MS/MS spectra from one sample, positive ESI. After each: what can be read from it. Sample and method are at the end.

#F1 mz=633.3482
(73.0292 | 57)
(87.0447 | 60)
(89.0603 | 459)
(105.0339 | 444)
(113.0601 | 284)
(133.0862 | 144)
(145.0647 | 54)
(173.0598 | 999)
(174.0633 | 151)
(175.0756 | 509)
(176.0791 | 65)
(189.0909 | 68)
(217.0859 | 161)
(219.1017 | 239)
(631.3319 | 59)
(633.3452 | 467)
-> Fragments with one fitting formula: 89.0603 C4H9O2+, 87.0447 C4H7O2+, 73.0292 C3H5O2+. Often a marker: 89.0603 (polyethylene glycol unit); isomers are possible. Retention 11.4 min.

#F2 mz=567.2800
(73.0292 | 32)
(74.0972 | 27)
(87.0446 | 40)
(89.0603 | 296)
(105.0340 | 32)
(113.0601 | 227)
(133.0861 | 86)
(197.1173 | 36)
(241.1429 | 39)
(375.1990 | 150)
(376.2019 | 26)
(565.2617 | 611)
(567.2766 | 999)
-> Fragments with one fitting formula: 89.0603 C4H9O2+, 87.0446 C4H7O2+, 73.0292 C3H5O2+. Often a marker: 89.0603 (polyethylene glycol unit); isomers are possible. Retention 11.4 min.

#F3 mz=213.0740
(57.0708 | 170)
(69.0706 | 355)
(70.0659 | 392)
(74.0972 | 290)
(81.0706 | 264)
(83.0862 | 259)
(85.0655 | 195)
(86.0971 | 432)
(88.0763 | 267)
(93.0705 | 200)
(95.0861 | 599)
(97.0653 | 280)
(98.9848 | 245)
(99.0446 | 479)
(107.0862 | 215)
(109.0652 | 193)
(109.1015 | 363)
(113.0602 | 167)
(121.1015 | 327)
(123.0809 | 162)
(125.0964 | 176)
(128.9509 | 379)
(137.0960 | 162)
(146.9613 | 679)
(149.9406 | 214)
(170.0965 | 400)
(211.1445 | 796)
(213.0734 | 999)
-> Fragments with one fitting formula: 113.0602 C6H9O2+, 99.0446 C5H7O2+, 97.0653 C6H9O+, 85.0655 C5H9O+, 83.0862 C6H11+, 81.0706 C6H9+, 70.0659 C4H8N+, 69.0706 C5H9+, 57.0708 C4H9+. Often a marker: 70.0659 (proline immonium); isomers are possible. Retention 11.4 min.

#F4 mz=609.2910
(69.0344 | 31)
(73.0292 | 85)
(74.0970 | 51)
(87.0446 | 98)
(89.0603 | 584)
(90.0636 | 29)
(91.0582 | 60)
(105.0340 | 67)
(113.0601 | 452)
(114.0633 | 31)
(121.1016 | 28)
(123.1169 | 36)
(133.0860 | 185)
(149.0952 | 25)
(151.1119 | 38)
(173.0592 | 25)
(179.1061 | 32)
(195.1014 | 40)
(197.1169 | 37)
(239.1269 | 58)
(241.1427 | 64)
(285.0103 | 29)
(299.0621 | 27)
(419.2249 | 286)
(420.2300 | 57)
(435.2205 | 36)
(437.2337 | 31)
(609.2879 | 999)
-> Fragments with one fitting formula: 123.1169 C9H15+, 89.0603 C4H9O2+, 87.0446 C4H7O2+, 74.0970 C4H12N+, 73.0292 C3H5O2+, 69.0344 C4H5O+. Often a marker: 89.0603 (polyethylene glycol unit); isomers are possible. Retention 11.4 min.

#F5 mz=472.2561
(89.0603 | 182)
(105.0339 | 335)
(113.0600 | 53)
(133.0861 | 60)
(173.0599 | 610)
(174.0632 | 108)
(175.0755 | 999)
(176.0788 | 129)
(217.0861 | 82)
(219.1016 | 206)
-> Fragments with one fitting formula: 89.0603 C4H9O2+. Often a marker: 89.0603 (polyethylene glycol unit); isomers are possible. Retention 11.4 min.

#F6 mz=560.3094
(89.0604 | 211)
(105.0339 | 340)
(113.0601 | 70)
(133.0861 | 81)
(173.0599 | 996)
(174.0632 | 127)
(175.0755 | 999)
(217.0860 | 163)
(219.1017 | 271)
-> Fragments with one fitting formula: 113.0601 C6H9O2+, 89.0604 C4H9O2+. Often a marker: 89.0604 (polyethylene glycol unit); isomers are possible. Retention 11.4 min.

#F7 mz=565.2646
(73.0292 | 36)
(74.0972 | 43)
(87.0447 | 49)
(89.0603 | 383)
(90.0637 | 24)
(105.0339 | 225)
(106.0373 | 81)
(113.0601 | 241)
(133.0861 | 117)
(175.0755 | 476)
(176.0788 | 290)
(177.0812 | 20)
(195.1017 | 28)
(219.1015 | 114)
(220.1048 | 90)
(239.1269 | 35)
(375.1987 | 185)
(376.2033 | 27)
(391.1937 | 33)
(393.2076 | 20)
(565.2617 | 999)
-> Fragments with one fitting formula: 89.0603 C4H9O2+, 87.0447 C4H7O2+, 74.0972 C4H12N+, 73.0292 C3H5O2+. Often a marker: 89.0603 (polyethylene glycol unit); isomers are possible. Retention 11.4 min.

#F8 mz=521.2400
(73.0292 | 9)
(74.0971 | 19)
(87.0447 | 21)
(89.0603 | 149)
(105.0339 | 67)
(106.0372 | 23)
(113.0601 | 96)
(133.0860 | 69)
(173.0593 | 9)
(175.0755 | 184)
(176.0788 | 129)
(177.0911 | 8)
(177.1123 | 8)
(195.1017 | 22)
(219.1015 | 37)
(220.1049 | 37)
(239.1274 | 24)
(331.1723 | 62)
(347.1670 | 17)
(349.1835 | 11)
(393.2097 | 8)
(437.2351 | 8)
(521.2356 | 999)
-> Fragments with one fitting formula: 89.0603 C4H9O2+, 87.0447 C4H7O2+, 74.0971 C4H12N+, 73.0292 C3H5O2+. Often a marker: 89.0603 (polyethylene glycol unit); isomers are possible. Retention 11.4 min.

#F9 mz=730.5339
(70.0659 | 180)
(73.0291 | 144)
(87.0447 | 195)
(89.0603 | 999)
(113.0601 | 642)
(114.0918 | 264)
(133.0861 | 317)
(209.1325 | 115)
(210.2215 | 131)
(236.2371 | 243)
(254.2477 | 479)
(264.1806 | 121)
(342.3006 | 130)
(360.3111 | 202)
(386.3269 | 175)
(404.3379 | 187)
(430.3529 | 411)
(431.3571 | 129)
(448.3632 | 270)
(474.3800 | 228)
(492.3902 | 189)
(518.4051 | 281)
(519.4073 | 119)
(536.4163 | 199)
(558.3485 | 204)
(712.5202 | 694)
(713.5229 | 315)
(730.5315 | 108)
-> Fragments with one fitting formula: 114.0918 C6H12NO+, 89.0603 C4H9O2+, 87.0447 C4H7O2+, 73.0291 C3H5O2+, 70.0659 C4H8N+. Often a marker: 89.0603 (polyethylene glycol unit), 70.0659 (proline immonium); isomers are possible. Retention 11.4 min.

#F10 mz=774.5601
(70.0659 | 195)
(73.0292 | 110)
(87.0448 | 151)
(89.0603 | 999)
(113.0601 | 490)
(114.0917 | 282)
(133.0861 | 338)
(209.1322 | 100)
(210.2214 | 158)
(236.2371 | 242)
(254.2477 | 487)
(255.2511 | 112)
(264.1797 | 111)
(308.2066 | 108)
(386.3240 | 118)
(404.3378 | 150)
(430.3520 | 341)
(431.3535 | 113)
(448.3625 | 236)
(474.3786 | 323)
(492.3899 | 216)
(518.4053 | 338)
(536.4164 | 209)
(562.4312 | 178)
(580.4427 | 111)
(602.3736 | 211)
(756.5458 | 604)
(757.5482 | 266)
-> Fragments with one fitting formula: 89.0603 C4H9O2+, 87.0448 C4H7O2+, 73.0292 C3H5O2+, 70.0659 C4H8N+. Often a marker: 89.0603 (polyethylene glycol unit), 70.0659 (proline immonium); isomers are possible. Retention 11.5 min.

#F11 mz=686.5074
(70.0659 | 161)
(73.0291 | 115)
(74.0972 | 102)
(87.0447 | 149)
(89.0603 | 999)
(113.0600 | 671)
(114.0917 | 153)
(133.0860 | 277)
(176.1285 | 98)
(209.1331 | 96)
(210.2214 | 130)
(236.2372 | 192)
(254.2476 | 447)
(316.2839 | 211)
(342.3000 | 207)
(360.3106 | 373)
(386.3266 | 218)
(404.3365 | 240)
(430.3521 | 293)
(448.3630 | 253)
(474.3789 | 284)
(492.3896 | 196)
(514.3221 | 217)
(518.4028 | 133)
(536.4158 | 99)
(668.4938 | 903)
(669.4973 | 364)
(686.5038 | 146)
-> Fragments with one fitting formula: 89.0603 C4H9O2+, 87.0447 C4H7O2+, 74.0972 C4H12N+, 73.0291 C3H5O2+, 70.0659 C4H8N+. Often a marker: 89.0603 (polyethylene glycol unit), 70.0659 (proline immonium); isomers are possible. Retention 11.5 min.

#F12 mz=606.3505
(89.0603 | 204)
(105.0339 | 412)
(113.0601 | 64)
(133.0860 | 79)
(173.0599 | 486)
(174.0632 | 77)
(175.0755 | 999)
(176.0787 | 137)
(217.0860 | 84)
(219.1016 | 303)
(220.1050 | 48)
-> Best ion formula, uncertain: C29H52NO12+. Confidence 0.53. Retention 11.5 min.
Annotated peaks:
- 89.0603 C4H9O2+
- 105.0339 C7H5O+
- 113.0601 C6H9O2+
- 173.0599 C11H9O2+
- 175.0755 C11H11O2+
- 217.0860 C13H13O3+
- 219.1016 C13H15O3+

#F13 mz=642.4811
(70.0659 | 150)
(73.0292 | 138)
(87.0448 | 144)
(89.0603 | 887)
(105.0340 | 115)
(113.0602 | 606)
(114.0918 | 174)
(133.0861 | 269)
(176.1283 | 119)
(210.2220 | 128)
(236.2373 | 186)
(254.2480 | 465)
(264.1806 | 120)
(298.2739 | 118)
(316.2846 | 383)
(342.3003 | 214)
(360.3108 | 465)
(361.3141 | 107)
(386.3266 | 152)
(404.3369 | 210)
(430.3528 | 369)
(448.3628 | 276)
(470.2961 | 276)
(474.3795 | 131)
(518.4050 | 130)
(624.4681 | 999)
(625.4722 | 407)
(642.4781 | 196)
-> Best ion formula, uncertain: C32H68NO11+. This spectrum alone may not be enough to confirm it. Confidence 0.54. Retention 11.5 min.
Annotated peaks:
- 73.0292 C3H5O2+
- 87.0448 C4H7O2+
- 89.0603 C4H9O2+
- 105.0340 C7H5O+
- 113.0602 C6H9O2+
- 176.1283 C8H18NO3+
- 210.2220 C14H28N+
- 236.2373 C16H30N+
- 254.2480 C16H32NO+
- 264.1806 C12H26NO5+
- 298.2739 C18H36NO2+
- 316.2846 C18H38NO3+
- 342.3003 C20H40NO3+
- 360.3108 C20H42NO4+
- 404.3369 C22H46NO5+
- 470.2961 C21H44NO10+ loss of C11H24O
- 624.4681 C32H66NO10+ loss of H2O
- 642.4781 C32H68NO11+ (precursor)

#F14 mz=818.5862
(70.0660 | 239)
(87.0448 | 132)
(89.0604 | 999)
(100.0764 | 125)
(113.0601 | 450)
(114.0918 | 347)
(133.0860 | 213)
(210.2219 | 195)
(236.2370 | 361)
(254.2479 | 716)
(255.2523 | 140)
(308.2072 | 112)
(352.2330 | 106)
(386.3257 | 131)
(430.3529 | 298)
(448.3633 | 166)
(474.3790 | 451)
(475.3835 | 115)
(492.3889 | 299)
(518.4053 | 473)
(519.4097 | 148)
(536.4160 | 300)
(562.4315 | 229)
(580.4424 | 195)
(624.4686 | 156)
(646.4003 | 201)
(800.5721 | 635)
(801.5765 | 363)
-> Fragments with one fitting formula: 114.0918 C6H12NO+, 100.0764 C5H10NO+, 89.0604 C4H9O2+, 87.0448 C4H7O2+, 70.0660 C4H8N+. Often a marker: 89.0604 (polyethylene glycol unit), 70.0660 (proline immonium); isomers are possible. Retention 11.5 min.

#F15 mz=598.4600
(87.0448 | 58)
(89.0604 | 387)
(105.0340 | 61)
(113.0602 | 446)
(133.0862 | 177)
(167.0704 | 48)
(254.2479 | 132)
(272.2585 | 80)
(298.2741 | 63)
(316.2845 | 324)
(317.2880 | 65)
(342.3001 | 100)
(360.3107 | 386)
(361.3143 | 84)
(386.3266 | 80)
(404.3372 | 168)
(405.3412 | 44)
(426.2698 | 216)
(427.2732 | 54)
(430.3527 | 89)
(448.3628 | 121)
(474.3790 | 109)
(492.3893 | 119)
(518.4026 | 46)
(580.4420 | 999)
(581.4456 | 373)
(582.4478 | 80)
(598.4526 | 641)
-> Fragments with one fitting formula: 113.0602 C6H9O2+, 89.0604 C4H9O2+, 87.0448 C4H7O2+. Often a marker: 89.0604 (polyethylene glycol unit); isomers are possible. Retention 11.5 min.

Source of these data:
Source: Theonella swinhoei
Acquired on: Q Exactive
Study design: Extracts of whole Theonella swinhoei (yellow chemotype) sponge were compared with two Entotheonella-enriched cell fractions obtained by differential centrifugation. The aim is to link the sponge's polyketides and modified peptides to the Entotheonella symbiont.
Strain: yellow chemotype
Title: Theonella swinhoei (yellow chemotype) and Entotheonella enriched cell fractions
